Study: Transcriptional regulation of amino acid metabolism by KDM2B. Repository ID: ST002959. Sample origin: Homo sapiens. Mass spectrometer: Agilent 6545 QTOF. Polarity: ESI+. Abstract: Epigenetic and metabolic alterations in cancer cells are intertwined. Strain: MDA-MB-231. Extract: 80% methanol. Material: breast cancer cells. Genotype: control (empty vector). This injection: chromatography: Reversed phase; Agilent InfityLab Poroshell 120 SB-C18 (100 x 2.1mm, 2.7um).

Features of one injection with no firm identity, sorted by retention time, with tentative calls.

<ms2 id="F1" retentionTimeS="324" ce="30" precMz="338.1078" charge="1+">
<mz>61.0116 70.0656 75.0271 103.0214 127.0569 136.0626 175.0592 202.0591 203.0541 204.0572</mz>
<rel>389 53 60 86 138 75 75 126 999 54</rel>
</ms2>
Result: Low-mass fragments fit 136.0626 C5H6N5+, 70.0656 C4H8N+.

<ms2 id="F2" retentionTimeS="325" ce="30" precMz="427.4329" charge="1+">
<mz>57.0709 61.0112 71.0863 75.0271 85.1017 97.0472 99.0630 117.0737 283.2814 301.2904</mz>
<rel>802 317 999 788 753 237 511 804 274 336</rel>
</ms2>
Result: Low-mass fragments fit 85.1017 C6H13+, 71.0863 C5H11+.

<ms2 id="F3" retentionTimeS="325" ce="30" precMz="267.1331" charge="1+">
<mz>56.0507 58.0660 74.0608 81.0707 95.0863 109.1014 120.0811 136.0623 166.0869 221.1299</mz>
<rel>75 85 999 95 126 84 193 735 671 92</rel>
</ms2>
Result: Likely H-Thr-Phe-OH, CC(O)C(N)C(=O)NC(Cc1ccccc1)C(=O)O or a close isomer (C13H18N2O4, [M+H]+).
Structure candidates for C13H18N2O4 [M+H]+, most likely first: H-Thr-Phe-OH, CC(O)C(N)C(=O)NC(Cc1ccccc1)C(=O)O, p=0.75; other, p=0.25
Assigned peaks: m/z 56.0507 C3H6N+; m/z 58.0660 C3H8N+; m/z 74.0608 C3H8NO+; m/z 81.0707 C6H9+; m/z 95.0863 C7H11+; m/z 109.1014 C8H13+; m/z 120.0811 C8H10N+; m/z 166.0869 C9H12NO2+; m/z 221.1299 C12H17N2O2+ (loss of CH2O2)

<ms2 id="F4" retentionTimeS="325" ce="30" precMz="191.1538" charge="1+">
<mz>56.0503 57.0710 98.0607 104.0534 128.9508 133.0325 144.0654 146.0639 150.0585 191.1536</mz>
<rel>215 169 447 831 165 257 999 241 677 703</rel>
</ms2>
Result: No annotation.

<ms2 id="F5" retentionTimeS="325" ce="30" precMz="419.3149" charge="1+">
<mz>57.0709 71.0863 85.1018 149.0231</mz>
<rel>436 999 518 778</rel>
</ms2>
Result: Low-mass fragments fit 85.1018 C6H13+, 71.0863 C5H11+.

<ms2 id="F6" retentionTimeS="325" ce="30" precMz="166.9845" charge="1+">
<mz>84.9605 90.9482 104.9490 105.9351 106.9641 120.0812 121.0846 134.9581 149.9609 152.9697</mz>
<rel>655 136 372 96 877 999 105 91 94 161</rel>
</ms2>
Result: Reads as inorganic or metal-containing ion.

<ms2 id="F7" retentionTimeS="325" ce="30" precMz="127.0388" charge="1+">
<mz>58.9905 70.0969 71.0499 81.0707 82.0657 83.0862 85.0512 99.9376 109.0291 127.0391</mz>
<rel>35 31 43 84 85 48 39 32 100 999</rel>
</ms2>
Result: Tentative composition C6H7O3+.

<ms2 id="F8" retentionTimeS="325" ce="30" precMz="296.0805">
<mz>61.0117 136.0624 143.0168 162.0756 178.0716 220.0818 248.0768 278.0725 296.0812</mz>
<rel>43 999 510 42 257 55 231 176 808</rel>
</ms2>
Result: Likely formula C11H13N5O3S ([M+H]+, ion C11H14N5O3S+).
Structure candidates for C11H13N5O3S [M+H]+, most likely first: CSC=C1OC(n2cnc3c(N)ncnc32)C(O)C1O, p=0.47; other, p=0.53
Assigned peaks: m/z 61.0117 C2H5S+; m/z 136.0624 C5H6N5+; m/z 143.0168 C6H7O2S+; m/z 278.0725 C11H12N5O2S+ (loss of H2O); m/z 296.0812 C11H14N5O3S+ precursor

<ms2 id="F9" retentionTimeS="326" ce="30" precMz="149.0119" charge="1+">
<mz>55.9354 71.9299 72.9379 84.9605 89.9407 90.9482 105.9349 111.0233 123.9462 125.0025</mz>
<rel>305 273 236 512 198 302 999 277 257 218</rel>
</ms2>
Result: Reads as inorganic or metal-containing ion.

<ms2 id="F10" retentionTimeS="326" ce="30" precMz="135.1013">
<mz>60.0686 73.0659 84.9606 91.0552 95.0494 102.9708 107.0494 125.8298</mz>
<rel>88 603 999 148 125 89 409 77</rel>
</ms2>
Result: Ion formula C6H15O3+; adduct and structure open. A better scan would help confirm this. Much of the strong signal is not assigned to this ion.

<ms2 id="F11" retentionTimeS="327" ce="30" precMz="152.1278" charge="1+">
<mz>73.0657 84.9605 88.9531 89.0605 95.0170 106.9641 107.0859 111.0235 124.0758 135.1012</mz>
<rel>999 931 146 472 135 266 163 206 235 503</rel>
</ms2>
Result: Tentatively 2-(2-Ethoxyethoxy)ethanol, CCOCCOCCO (C6H14O3, [M+NH4]+).

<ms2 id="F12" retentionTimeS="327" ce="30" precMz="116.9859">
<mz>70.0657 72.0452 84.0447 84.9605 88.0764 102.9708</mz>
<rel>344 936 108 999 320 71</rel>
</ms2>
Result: Precursor loses CH4O to 84.9605.

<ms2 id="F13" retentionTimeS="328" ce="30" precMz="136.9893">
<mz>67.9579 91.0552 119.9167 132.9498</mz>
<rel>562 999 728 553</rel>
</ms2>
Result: Reads as inorganic or metal-containing ion.

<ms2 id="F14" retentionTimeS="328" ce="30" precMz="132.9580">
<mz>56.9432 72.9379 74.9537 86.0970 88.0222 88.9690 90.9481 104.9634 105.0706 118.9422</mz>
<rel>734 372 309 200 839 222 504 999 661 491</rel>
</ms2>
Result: Reads as inorganic or metal-containing ion.

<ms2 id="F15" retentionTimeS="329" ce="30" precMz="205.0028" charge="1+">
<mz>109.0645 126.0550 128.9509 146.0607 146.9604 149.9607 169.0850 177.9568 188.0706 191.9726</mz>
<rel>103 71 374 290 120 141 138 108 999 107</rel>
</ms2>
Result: Reads as iron adduct ion (FeC5H11NO4+).
